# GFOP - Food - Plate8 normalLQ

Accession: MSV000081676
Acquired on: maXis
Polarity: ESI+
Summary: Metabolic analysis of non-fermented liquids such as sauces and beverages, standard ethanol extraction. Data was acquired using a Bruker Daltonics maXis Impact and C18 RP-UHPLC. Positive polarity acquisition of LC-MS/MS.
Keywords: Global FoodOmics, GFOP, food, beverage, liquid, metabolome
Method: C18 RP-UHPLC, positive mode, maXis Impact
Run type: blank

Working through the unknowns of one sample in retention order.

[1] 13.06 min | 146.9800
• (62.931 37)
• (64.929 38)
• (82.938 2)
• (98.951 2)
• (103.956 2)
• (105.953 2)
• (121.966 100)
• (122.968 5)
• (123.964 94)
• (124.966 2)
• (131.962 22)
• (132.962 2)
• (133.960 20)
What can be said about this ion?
Likely inorganic or metal-containing ion.

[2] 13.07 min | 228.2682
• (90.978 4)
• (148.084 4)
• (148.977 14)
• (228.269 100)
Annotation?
Likely inorganic or metal-containing ion. This scan alone may not settle the call.

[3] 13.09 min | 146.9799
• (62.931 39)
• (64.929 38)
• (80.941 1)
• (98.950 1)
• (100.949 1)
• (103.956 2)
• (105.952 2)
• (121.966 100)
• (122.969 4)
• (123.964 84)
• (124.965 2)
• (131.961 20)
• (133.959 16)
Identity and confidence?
Likely inorganic or metal-containing ion.

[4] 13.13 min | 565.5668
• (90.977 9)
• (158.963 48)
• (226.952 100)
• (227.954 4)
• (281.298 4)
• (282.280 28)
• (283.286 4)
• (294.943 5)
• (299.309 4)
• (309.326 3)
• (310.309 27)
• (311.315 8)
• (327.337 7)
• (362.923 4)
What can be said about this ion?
Ion formula probably C36H73N2O2+. This scan alone may not settle the call. Much of the strong signal is not assigned to this ion.

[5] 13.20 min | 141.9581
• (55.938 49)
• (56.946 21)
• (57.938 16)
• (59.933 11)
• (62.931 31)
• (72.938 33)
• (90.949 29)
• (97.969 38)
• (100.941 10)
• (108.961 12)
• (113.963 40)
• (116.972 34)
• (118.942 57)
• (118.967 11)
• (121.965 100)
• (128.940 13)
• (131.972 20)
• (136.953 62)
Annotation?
Likely inorganic or metal-containing ion.

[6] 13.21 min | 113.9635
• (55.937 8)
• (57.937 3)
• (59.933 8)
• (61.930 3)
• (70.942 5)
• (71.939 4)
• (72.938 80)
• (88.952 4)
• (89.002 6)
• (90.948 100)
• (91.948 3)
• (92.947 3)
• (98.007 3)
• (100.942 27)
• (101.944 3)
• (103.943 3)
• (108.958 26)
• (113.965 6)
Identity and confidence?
Likely inorganic or metal-containing ion.

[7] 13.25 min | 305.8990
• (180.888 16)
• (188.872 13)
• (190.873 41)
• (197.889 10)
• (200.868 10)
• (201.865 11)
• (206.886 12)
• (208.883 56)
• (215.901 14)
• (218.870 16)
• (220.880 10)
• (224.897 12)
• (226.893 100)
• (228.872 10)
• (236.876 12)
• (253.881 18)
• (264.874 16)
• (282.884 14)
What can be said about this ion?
Likely inorganic or metal-containing ion.

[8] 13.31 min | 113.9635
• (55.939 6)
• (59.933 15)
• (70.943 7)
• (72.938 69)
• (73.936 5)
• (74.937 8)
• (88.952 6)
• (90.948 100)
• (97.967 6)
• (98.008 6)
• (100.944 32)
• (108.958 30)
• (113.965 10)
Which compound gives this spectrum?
Likely inorganic or metal-containing ion.

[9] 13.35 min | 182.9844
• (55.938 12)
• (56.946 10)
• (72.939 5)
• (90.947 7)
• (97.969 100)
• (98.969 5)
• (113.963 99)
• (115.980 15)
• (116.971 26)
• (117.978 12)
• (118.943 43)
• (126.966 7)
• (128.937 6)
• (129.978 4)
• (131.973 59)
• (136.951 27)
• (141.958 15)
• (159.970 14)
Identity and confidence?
Likely inorganic or metal-containing ion.

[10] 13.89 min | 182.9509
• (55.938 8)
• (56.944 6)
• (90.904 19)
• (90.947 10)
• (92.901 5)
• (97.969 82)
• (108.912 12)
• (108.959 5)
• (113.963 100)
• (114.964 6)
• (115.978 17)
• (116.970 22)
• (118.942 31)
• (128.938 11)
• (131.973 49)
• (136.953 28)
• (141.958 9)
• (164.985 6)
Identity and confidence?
Likely inorganic or metal-containing ion.
